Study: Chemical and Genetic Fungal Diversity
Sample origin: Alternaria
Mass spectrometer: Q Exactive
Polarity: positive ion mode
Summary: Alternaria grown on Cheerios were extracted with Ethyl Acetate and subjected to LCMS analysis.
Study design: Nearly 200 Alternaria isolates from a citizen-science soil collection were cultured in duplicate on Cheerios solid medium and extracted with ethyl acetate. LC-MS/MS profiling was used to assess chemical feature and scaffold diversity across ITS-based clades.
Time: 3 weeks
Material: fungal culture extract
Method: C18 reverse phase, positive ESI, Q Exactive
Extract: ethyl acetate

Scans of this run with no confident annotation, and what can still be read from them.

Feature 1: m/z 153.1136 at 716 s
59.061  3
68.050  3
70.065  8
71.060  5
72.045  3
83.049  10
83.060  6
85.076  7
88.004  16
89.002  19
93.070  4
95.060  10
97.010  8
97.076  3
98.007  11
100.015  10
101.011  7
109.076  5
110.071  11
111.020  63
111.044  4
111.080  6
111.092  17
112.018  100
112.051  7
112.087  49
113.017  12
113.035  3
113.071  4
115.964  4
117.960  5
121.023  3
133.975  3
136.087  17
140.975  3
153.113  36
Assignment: Composition C7H13N4+; not identified further. Much of the strong signal is not assigned to this ion.

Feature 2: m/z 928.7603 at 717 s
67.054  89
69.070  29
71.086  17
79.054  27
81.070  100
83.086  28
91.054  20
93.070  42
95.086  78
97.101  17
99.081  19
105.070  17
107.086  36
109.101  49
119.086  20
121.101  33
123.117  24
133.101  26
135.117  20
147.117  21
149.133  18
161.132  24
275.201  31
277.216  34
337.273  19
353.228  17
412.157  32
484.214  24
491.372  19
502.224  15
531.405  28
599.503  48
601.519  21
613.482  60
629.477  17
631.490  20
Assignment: Ion formula probably C57H102NO8+.
Peak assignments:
  629.477 C39H65O6+
  613.482 C39H65O5+
  601.519 C39H69O4+
  599.503 C39H67O4+
  531.405 C33H55O5+
  491.372 C30H51O5+
  337.273 C21H37O3+
  277.216 C18H29O2+
  275.201 C18H27O2+
  161.132 C12H17+
  149.133 C11H17+
  147.117 C11H15+
  135.117 C10H15+
  133.101 C10H13+
  123.117 C9H15+
  121.101 C9H13+
  119.086 C9H11+
  109.101 C8H13+
  107.086 C8H11+
  105.070 C8H9+
  99.081 C6H11O+
  97.101 C7H13+
  95.086 C7H11+
  93.070 C7H9+
  91.054 C7H7+
  83.086 C6H11+
  81.070 C6H9+
  79.054 C6H7+
  71.086 C5H11+
  69.070 C5H9+
  67.054 C5H7+

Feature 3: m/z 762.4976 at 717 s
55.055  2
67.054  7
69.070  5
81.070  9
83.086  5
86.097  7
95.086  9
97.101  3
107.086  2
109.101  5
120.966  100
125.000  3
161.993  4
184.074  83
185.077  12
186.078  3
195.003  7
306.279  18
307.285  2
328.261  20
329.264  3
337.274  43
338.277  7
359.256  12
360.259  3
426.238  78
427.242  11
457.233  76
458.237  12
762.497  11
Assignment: Low-mass fragments fit 109.101 C8H13+, 95.086 C7H11+, 86.097 C5H12N+, 83.086 C6H11+, 81.070 C6H9+, 69.070 C5H9+, 67.054 C5H7+. No confident formula. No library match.

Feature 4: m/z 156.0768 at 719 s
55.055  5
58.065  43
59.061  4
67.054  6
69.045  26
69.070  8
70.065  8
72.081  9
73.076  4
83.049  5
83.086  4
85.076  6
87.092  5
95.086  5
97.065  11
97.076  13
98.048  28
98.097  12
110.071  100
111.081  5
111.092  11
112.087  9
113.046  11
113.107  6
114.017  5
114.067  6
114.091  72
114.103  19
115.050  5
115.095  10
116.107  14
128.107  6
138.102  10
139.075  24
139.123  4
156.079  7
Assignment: Tentatively histidine, NC(Cc1c[nH]cn1)C(=O)O (C6H9N3O2, [M+H]+). Estimated probability 0.58.
Peak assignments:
  139.075 C6H9N3O+•
  115.050 C4H7N2O2+ (C2H3N lost)
  114.067 C4H8N3O+ (C2H2O lost)
  112.087 C5H10N3+ (CO2 lost)
  110.071 C5H8N3+ (CH2O2 lost)
  97.076 C5H9N2+ (CHNO2 lost)
  85.076 C4H9N2+ (C2HNO2 lost)
  83.049 C5H7O+ (CH3N3O lost)
  72.081 C4H10N+ (C2N2O2 lost)
  70.065 C4H8N+ (C2H2N2O2 lost)
  69.070 C5H9+ (CHN3O2 lost)
  69.045 C3H5N2+ (C3H5NO2 lost)
  67.054 C5H7+ (CH3N3O2 lost)
  59.061 C2H7N2+ (C4H3NO2 lost)
  58.065 C3H8N+ (C3H2N2O2 lost)
  55.055 C4H7+
Chance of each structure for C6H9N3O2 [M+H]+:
  histidine, NC(Cc1c[nH]cn1)C(=O)O: 58%
  not listed: 42%

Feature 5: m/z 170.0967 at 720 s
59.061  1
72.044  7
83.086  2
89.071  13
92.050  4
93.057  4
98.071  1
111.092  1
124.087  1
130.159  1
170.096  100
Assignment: Composition C12H12N+; not identified further.

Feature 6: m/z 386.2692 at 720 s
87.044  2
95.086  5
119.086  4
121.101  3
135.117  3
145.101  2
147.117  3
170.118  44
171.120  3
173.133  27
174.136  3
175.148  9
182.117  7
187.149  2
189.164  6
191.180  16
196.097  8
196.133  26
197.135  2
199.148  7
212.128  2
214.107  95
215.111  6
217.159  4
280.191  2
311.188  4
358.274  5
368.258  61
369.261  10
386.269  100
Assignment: Ion C24H36NO3+, likely [M+H]+ of C24H35NO3; structure open. Estimated probability 0.92.
Peak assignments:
  386.269 C24H36NO3+ (precursor)
  368.258 C24H34NO2+ (H2O lost)
  358.274 C23H36NO2+ (CO lost)
  199.148 C15H19+
  196.133 C11H18NO2+
  196.097 C10H14NO3+
  191.180 C14H23+
  189.164 C14H21+
  182.117 C10H16NO2+
  175.148 C13H19+
  173.133 C13H17+
  170.118 C9H16NO2+
  119.086 C9H11+
  95.086 C7H11+

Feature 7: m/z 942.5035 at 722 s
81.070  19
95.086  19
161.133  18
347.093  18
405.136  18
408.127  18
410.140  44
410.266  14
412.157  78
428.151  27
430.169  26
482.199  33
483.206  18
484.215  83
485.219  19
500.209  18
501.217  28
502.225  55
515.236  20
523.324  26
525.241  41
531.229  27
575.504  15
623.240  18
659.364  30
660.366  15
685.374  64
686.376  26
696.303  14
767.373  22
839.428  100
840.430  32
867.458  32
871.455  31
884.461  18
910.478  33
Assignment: Mass differences fit CH4O to 910.478. Low-mass fragments fit 161.133 C12H17+, 95.086 C7H11+, 81.070 C6H9+. No confident formula. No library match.

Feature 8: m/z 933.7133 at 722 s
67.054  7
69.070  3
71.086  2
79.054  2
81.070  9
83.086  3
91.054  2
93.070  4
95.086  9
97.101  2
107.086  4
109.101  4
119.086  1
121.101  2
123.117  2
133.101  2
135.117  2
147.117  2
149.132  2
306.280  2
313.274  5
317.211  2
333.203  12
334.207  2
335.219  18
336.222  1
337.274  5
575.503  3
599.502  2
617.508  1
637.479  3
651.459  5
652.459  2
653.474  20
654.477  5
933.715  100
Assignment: Ion formula probably C57H98NaO8+.
Peak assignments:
  933.715 C57H98NaO8+ (precursor)
  653.474 C39H66NaO6+
  651.459 C39H64NaO6+
  637.479 C39H66NaO5+
  337.274 C21H37O3+
  335.219 C18H32NaO4+
  333.203 C18H30NaO4+
  317.211 C20H29O3+
  313.274 C19H37O3+
  149.132 C11H17+
  147.117 C11H15+
  135.117 C10H15+
  133.101 C10H13+
  123.117 C9H15+
  121.101 C9H13+
  119.086 C9H11+
  109.101 C8H13+
  107.086 C8H11+
  97.101 C7H13+
  95.086 C7H11+
  93.070 C7H9+
  91.054 C7H7+
  83.086 C6H11+
  81.070 C6H9+
  79.054 C6H7+
  71.086 C5H11+
  69.070 C5H9+
  67.054 C5H7+

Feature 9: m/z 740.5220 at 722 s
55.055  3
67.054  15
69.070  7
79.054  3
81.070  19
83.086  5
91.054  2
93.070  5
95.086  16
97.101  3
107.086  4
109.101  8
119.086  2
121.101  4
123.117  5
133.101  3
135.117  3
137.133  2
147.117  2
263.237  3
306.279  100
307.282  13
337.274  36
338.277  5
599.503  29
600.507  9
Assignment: Ion C41H75NO8P+, likely [M+H]+ of C41H74NO8P; structure open. Class: Glycerophospholipids. Estimated probability 0.99.
Peak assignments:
  599.503 C39H67O4+
  337.274 C21H37O3+
  306.279 C20H36NO+
  123.117 C9H15+
  109.101 C8H13+
  95.086 C7H11+
  93.070 C7H9+
  83.086 C6H11+
  81.070 C6H9+
  69.070 C5H9+
  67.054 C5H7+
Chance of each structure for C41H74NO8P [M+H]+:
  LNAPE 18:2/N-18:2, CCCCCC=CCC=CCCCCCCCC(=O)NCCOP(=O)(O)OCC(O)COC(=O)CCCCCCCC=CCC=CCCCCC: 30%
  not listed: 70%

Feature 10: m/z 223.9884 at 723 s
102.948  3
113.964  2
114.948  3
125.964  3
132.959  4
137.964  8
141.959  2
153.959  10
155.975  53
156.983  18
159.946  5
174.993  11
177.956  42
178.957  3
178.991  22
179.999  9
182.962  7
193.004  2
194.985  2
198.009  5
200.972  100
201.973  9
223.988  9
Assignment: Likely inorganic or metal-containing ion. Estimated probability 0.80.

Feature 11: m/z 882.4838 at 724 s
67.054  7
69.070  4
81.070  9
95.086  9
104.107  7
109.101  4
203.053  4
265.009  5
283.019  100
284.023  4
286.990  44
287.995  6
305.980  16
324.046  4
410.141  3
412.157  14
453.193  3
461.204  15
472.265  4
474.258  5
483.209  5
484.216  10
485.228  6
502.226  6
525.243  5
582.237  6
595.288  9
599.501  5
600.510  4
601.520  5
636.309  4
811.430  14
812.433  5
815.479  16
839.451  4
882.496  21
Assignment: Ion formula probably C45H72NO16+.

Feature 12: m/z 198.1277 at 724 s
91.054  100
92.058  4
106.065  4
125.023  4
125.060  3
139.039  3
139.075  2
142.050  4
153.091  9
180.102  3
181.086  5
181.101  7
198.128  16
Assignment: Composition C14H16N+; not identified further. A better scan would help confirm this. Estimated probability 0.98.
Peak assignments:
  198.128 C14H16N+ (precursor)
  181.101 C14H13+ (NH3 lost)
  91.054 C7H7+

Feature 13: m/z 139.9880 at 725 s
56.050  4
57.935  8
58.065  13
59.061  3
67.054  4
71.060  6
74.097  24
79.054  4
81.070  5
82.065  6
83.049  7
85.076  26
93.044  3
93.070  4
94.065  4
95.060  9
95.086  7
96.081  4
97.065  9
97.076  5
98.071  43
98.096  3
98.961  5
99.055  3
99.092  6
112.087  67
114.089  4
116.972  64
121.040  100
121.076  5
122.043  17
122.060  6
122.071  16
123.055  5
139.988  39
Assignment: Likely inorganic or metal-containing ion. A better scan would help confirm this. Estimated probability 0.78.

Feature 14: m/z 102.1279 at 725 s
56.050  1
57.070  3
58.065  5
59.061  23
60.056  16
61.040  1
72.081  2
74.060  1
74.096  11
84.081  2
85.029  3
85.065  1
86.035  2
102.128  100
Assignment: Composition C6H16N+; not identified further.

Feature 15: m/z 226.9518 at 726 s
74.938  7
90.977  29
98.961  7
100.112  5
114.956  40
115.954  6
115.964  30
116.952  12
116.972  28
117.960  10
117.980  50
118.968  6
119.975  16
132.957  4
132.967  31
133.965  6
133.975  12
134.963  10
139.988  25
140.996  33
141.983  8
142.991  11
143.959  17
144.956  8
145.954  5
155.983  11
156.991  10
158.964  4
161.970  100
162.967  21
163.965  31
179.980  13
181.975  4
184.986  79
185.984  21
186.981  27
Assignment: Likely inorganic or metal-containing ion. Estimated probability 0.80.

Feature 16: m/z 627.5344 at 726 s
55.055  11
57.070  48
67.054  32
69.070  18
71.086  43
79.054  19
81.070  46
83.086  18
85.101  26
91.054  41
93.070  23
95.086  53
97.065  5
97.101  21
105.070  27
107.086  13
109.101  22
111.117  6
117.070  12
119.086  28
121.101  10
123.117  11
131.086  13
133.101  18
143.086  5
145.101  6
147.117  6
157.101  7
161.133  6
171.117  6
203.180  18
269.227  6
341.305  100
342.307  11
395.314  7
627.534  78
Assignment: Ion formula probably C41H71O4+. Estimated probability 0.51.
Peak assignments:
  627.534 C41H71O4+ (precursor)
  341.305 C21H41O3+
  269.227 C20H29+
  203.180 C15H23+
  171.117 C13H15+
  161.133 C12H17+
  157.101 C12H13+
  147.117 C11H15+
  145.101 C11H13+
  143.086 C11H11+
  133.101 C10H13+
  131.086 C10H11+
  123.117 C9H15+
  121.101 C9H13+
  119.086 C9H11+
  117.070 C9H9+
  111.117 C8H15+
  109.101 C8H13+
  107.086 C8H11+
  105.070 C8H9+
  97.101 C7H13+
  97.065 C6H9O+
  95.086 C7H11+
  93.070 C7H9+
  91.054 C7H7+
  85.101 C6H13+
  83.086 C6H11+
  81.070 C6H9+
  79.054 C6H7+
  71.086 C5H11+
  69.070 C5H9+
  67.054 C5H7+
  57.070 C4H9+
  55.055 C4H7+
